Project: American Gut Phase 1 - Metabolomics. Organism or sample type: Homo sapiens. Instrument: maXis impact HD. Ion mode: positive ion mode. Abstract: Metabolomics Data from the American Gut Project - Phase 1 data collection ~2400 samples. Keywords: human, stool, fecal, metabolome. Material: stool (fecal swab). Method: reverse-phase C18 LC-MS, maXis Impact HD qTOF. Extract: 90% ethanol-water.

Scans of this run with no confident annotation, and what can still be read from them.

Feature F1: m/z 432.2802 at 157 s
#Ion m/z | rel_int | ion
89.058 | 25.5 | 
133.085 | 31.4 | C6H13O3+ from *CCOCCOCCO
177.111 | 16.8 | C8H17O4+ from *CCOCCOCCOCCO
221.137 | 6.3 | C10H21O5+ from *CCOCCOCCOCCOCCO
415.253 | 100.0 | C18H39O10+
416.257 | 18.0 | 
417.259 | 3.4 | 
432.280 | 41.2 | C18H42NO10+ precursor
Likely Nonaethylene glycol, OCCOCCOCCOCCOCCOCCOCCOCCOCCO (C18H38O10, [M+NH4]+). Likely class: Organooxygen compounds. Confidence 0.87.
Structure candidates for C18H38O10 [M+NH4]+, most likely first: Nonaethylene glycol, OCCOCCOCCOCCOCCOCCOCCOCCOCCO, p=87%; none of these, p=13%

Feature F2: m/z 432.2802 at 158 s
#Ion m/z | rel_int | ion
89.058 | 33.7 | 
103.038 | 5.0 | 
133.085 | 35.4 | C6H13O3+ from *CCOCCOCCO
134.088 | 3.3 | 
177.111 | 16.1 | C8H17O4+ from *CCOCCOCCOCCO
221.137 | 5.2 | C10H21O5+ from *CCOCCOCCOCCOCCO
415.253 | 100.0 | C18H39O10+
416.257 | 15.6 | 
430.236 | 4.1 | 
432.279 | 35.1 | C18H42NO10+ precursor
Likely Nonaethylene glycol, OCCOCCOCCOCCOCCOCCOCCOCCOCCO (C18H38O10, [M+NH4]+). Likely class: Organooxygen compounds. Confidence 0.87.
Structure candidates for C18H38O10 [M+NH4]+, most likely first: Nonaethylene glycol, OCCOCCOCCOCCOCCOCCOCCOCCOCCO, p=87%; none of these, p=13%

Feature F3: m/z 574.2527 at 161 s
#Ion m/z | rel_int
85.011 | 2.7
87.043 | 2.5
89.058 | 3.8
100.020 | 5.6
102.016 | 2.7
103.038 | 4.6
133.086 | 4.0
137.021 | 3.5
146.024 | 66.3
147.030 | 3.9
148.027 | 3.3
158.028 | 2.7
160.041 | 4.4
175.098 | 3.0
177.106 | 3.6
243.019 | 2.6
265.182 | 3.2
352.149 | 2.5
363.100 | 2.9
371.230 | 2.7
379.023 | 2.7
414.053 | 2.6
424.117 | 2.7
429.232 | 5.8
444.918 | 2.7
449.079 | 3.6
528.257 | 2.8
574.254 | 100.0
Fragments with one fitting formula: 133.086 C6H13O3+, 103.038 C4H7O3+.
